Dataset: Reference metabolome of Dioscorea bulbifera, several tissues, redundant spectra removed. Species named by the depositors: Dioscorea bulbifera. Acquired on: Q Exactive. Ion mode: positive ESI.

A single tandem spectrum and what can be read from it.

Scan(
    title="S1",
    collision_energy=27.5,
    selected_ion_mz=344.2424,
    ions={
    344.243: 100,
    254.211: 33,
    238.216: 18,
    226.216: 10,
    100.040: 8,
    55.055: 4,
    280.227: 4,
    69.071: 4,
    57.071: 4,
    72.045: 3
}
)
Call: Neutral losses: CH2O2 + H2O to 280.227. Tentative composition C18H34NO5+.
